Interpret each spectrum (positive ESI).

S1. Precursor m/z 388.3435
371.314 = 100 = C22H43O4+ loss of NH3 | 129.054 = 40 = C6H9O3+ | 259.190 = 19 = C14H27O4+ from *OC(=O)CCCCC(=O)OCC(CC)CCCC | 241.180 = 14 | 147.065 = 13 = C6H11O4+ | 388.341 = 13 = precursor | 111.044 = 13 = C6H7O2+ | 101.060 = 6 = C5H9O2+ | 371.228 = 4
Assignment: Likely Di(2-ethylhexyl) adipate, CCCCC(CC)COC(=O)CCCCC(=O)OCC(CC)CCCC (C22H42O4, [M+NH4]+). Class: Fatty Acyls. (p = 0.85). Eluted at 3.7 min.
Chance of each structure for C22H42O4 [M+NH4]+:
- 0.85 Di(2-ethylhexyl) adipate, CCCCC(CC)COC(=O)CCCCC(=O)OCC(CC)CCCC
- 0.07 Dioctyl adipate, CCCCCCCCOC(=O)CCCCC(=O)OCCCCCCCC
- 0.08 not listed

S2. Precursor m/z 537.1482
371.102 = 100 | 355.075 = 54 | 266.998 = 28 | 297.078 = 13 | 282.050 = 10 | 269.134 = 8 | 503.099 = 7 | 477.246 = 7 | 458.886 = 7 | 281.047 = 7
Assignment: Reads as siloxane background ion. (p = 0.95). Eluted at 3.0 min.

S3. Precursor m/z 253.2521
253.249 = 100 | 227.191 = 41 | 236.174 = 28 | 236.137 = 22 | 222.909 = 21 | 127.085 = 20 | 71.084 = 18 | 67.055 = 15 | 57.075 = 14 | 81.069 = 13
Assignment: Low-mass fragments fit 71.084 C5H11+. Eluted at 3.2 min.

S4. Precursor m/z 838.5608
838.557 = 100 = precursor | 820.545 = 16 = C46H79NO9P+ loss of H2O | 184.072 = 10 = C5H15NO4P+ | 779.484 = 1 = C43H72O10P+ loss of C3H9N | 802.528 = 1
Assignment: Ion C46H81NO10P+, likely [M+H]+ of C46H80NO10P; structure open. (p = 0.79). Eluted at 3.7 min.

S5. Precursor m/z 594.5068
559.470 = 100 = C36H63O4+ loss of H2O + NH3 | 577.483 = 72 = C36H65O5+ loss of NH3 | 594.499 = 36 | 541.461 = 14 = C36H61O3+ loss of 2 H2O + NH3 | 391.359 = 7 = C26H47O2+ | 477.397 = 7 | 279.231 = 6 = C18H31O2+ | 523.448 = 6 = C36H59O2+ loss of H9NO3 | 523.470 = 6 = C33H63O4+ loss of C3H5NO | 463.375 = 5 = C29H51O4+
Assignment: Ion C36H68NO5+, likely [M+NH4]+ of C36H64O5; structure open. (p = 0.85). Eluted at 3.1 min.

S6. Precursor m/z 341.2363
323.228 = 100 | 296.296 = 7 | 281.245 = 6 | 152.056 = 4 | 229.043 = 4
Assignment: Likely calcium adduct ion: CaC18H37O3+. (p = 0.53). Eluted at 3.2 min.

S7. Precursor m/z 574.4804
279.159 = 100 = C16H23O4+ | 149.023 = 46 = C8H5O3+ | 205.085 = 38 = C12H13O3+ | 557.451 = 32 | 515.316 = 12 | 277.215 = 7 = C18H29O2+ | 539.455 = 6 | 279.232 = 6 = C18H31O2+ | 296.185 = 4 | 369.338 = 4
Assignment: Tentative composition C36H64NO4+. (p = 0.65). Eluted at 3.4 min.

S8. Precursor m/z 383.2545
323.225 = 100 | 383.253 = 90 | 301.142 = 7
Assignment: Tentative composition C20H40KO4+. This ion alone may not settle the call. Eluted at 3.2 min.

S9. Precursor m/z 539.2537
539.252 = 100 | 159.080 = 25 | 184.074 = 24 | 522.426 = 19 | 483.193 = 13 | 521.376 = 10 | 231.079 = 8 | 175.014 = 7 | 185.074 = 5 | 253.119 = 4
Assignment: Mass differences fit C4H8 to 483.193. Eluted at 3.0 min.

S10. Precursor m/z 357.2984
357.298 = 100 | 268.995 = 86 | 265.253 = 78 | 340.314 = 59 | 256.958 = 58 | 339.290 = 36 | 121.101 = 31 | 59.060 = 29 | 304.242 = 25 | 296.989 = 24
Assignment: Tentative composition C21H41O4+. Eluted at 3.0 min.

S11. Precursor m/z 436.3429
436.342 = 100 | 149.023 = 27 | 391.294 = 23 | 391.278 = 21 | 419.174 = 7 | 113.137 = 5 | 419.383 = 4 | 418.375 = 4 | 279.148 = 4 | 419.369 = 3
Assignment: Ion C26H46NO4+, likely [M+NH4]+ of C26H42O4; structure open. Eluted at 3.4 min.

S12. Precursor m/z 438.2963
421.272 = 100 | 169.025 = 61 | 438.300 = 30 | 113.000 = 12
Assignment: Formula candidates: C21H45NO6P+, score 0.34; C26H41NNaO3+, score 0.10. Eluted at 3.3 min.

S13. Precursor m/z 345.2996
327.290 = 100 = C20H39O3+ loss of H2O | 345.297 = 38 = precursor | 253.252 = 28 = C17H33O+ loss of C3H8O3 | 285.166 = 12 | 328.085 = 11 | 271.258 = 6 | 57.072 = 6 | 81.072 = 5 | 109.103 = 5 | 95.085 = 5 = C7H11+
Assignment: A weak lead: MG 17:0, C20H40O4, [M+H]+. A better scan would help confirm this. (p = 0.58). Eluted at 3.1 min.

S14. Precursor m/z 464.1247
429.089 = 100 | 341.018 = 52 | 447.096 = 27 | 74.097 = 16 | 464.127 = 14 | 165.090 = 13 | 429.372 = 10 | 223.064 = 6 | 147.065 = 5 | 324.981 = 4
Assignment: Reads as siloxane background ion. (p = 0.95). Eluted at 3.6 min.

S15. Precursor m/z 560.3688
560.367 = 100 = precursor | 501.293 = 27 = C24H47NaO7P+ loss of C3H9N | 104.108 = 4 | 542.446 = 2 | 375.100 = 2 | 355.326 = 2 | 146.979 = 1 | 355.314 = 1 | 525.070 = 1 | 225.062 = 1
Assignment: A weak lead: LPC 19:0, C27H56NO7P, [M+Na]+. This ion alone may not settle the call. (p = 0.65). Eluted at 3.0 min.

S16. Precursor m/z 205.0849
149.022 = 100 = C8H5O3+ loss of C4H8 | 121.029 = 17 = C7H5O2+ loss of C5H8O | 188.070 = 13 | 170.088 = 7 | 205.087 = 6 = precursor
Assignment: [M+H-H2O]+ of C12H14O4; probably Monobutyl phthalate, CCCCOC(=O)c1ccccc1C(=O)O or a near isomer. Class: Benzene and substituted derivatives. (p = 0.84). Eluted at 2.9 min.
Chance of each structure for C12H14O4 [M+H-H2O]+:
- 0.40 Monobutyl phthalate, CCCCOC(=O)c1ccccc1C(=O)O
- 0.60 not listed

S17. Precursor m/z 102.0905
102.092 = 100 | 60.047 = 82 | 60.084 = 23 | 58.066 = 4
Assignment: Tentative composition C5H12NO+. Eluted at 3.0 min.

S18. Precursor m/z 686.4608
391.285 = 100 = C24H39O4+ | 279.159 = 38 = C16H23O4+ | 149.023 = 29 = C8H5O3+ | 686.451 = 19 | 205.084 = 9 | 167.033 = 8 = C8H7O4+ | 408.310 = 6 = C24H42NO4+
Assignment: Tentative composition C40H64NO8+. This ion alone may not settle the call. (p = 0.68). Eluted at 3.6 min.

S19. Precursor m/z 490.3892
490.389 = 100 = precursor | 100.112 = 37 = C6H14N+ | 455.341 = 10 | 313.275 = 5 = C22H35N+• | 432.337 = 3 | 455.384 = 3 | 83.087 = 3 | 430.091 = 3 | 432.353 = 2 | 391.286 = 2
Assignment: Tentative composition C30H52NO4+. A better scan would help confirm this. (p = 0.69). Eluted at 3.4 min.
Chance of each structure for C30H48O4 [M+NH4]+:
- 0.14 Hederagenin, CC1(C)CCC2(C(=O)O)CCC3(C)C(=CCC4C5(C)CCC(O)C(C)(CO)C5CCC43C)C2C1
- 0.86 not listed

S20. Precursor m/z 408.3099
149.023 = 100 = C8H5O3+ | 391.285 = 63 = C24H39O4+ loss of NH3 | 167.033 = 16 = C8H7O4+ | 279.158 = 12 = C16H23O4+ | 408.311 = 10 = precursor | 250.177 = 5 | 261.147 = 4 | 221.177 = 4 | 71.088 = 3
Assignment: Ion C24H42NO4+, likely [M+NH4]+ of C24H38O4; structure open. Class: Benzene and substituted derivatives. (p = 0.87). Eluted at 3.4 min.
Chance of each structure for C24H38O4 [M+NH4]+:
- 0.30 Bis(2-ethylhexyl) terephthalate, CCCCC(CC)COC(=O)c1ccc(C(=O)OCC(CC)CCCC)cc1
- 0.09 bis(2-ethylhexyl) benzene-1,3-dicarboxylate, CCCCC(CC)COC(=O)c1cccc(C(=O)OCC(CC)CCCC)c1
- 0.06 dioctyl benzene-1,4-dicarboxylate, CCCCCCCCOC(=O)c1ccc(C(=O)OCCCCCCCC)cc1
- 0.04 bis(6-methylheptyl) benzene-1,3-dicarboxylate, CC(C)CCCCCOC(=O)c1cccc(C(=O)OCCCCCC(C)C)c1
- 0.04 dioctyl benzene-1,3-dicarboxylate, CCCCCCCCOC(=O)c1cccc(C(=O)OCCCCCCCC)c1
- 0.47 not listed

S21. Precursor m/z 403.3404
385.333 = 100 = C23H45O4+ loss of H2O | 403.342 = 40 = precursor
Assignment: Tentatively [3-hydroxy-2,2-bis(hydroxymethyl)propyl] octadecanoate, CCCCCCCCCCCCCCCCCC(=O)OCC(CO)(CO)CO or a related isomer (C23H46O5, [M+H]+). Class: Fatty Acyls. (p = 0.51). Eluted at 3.5 min.
Chance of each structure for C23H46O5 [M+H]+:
- 0.22 [3-hydroxy-2,2-bis(hydroxymethyl)propyl] octadecanoate, CCCCCCCCCCCCCCCCCC(=O)OCC(CO)(CO)CO
- 0.06 CC(CCC(C(=O)OCC(CO)(CO)CO)C(C)CC(C)(C)C)CC(C)(C)C
- 0.72 not listed

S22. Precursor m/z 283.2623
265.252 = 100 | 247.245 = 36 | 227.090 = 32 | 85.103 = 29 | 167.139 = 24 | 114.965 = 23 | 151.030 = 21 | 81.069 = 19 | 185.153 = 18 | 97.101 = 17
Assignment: Mass differences fit H2O to 265.252. Low-mass fragments fit 97.101 C7H13+, 81.069 C6H9+. Eluted at 3.1 min.

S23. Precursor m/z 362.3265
327.289 = 100 = C20H39O3+ loss of H2O + NH3 | 345.300 = 50 = C20H41O4+ loss of NH3 | 253.252 = 29 = C17H33O+ | 362.326 = 14 = precursor | 271.262 = 8 = C17H35O2+ loss of C3H9NO2 | 57.072 = 4 | 71.087 = 4 | 95.086 = 4 = C7H11+
Assignment: Likely the lipid MG 17:0 (C20H40O4, [M+NH4]+). (p = 0.83). Eluted at 3.2 min.

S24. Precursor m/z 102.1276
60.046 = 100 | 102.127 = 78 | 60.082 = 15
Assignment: Tentative composition C6H16N+. Eluted at 3.4 min.

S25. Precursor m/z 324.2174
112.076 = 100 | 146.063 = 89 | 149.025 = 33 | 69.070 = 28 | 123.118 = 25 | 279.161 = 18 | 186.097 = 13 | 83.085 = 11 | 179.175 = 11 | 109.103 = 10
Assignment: Tentative composition C18H30NO4+. A better scan would help confirm this. Eluted at 3.5 min.

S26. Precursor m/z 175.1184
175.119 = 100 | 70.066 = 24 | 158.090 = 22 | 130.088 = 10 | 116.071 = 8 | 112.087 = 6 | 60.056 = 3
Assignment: The ion is C6H15N4O2+. Eluted at 3.1 min.

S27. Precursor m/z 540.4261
540.428 = 100 = precursor | 523.401 = 58 = C31H55O6+ loss of NH3 | 253.106 = 27 = C13H17O5+ | 191.105 = 23 = C12H15O2+ | 505.423 = 14 | 165.090 = 10 = C10H13O2+ | 235.095 = 8 = C13H15O4+ | 271.117 = 7 = C13H19O6+ | 389.272 = 7 | 487.406 = 5
Assignment: Tentative composition C31H58NO6+. (p = 0.69). Eluted at 3.7 min.

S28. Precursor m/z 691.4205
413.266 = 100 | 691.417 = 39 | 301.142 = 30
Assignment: Tentative composition C40H60NaO8+. A better scan would help confirm this. (p = 0.76). Eluted at 3.5 min.

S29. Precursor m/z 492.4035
102.128 = 100 = C6H16N+ | 492.403 = 57 = precursor | 391.280 = 11 | 363.171 = 7 | 419.246 = 6 | 411.093 = 5 | 163.016 = 5 | 433.263 = 4 | 149.027 = 3
Assignment: Tentative composition C30H54NO4+. A better scan would help confirm this. (p = 0.70). Eluted at 3.5 min.

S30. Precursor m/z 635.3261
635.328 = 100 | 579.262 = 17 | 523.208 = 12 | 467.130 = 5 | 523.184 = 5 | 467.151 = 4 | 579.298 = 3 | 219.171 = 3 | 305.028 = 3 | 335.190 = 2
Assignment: Mass differences fit C4H8 to 579.262. Eluted at 3.8 min.

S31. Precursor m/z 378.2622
100.112 = 100 = C6H14N+ | 378.262 = 66 = precursor | 151.092 = 9 | 83.087 = 8 | 343.229 = 6 | 262.252 = 6 = C18H32N+ | 361.227 = 5 | 361.320 = 5 | 343.308 = 5 | 150.027 = 4
Assignment: Tentative composition C22H36NO4+. A better scan would help confirm this. (p = 0.73). Eluted at 3.1 min.

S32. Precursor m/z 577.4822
577.481 = 100 = precursor | 559.473 = 40 = C36H63O4+ loss of H2O | 523.456 = 7 | 435.341 = 6 | 449.356 = 4 | 405.373 = 4 = C27H49O2+ | 405.389 = 3 | 429.363 = 3 | 279.230 = 3 = C18H31O2+ | 391.369 = 3
Assignment: Ion C36H65O5+, likely [M+H]+ of C36H64O5; structure open. (p = 0.78). Eluted at 3.5 min.

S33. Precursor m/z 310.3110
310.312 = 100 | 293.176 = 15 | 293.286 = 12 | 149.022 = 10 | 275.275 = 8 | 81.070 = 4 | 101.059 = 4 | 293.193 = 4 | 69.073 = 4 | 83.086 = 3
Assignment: Tentative composition C20H40NO+. Eluted at 3.6 min.

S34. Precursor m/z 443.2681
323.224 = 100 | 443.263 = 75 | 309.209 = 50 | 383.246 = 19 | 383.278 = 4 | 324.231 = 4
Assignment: Mass differences fit C2H4O2 to 383.246. Formula candidates: C21H39N4O4S+, score 0.08. Eluted at 3.2 min.

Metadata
This injection: run type: standard; material: pooled human plasma standard; method: QTOF positive mode
Dataset: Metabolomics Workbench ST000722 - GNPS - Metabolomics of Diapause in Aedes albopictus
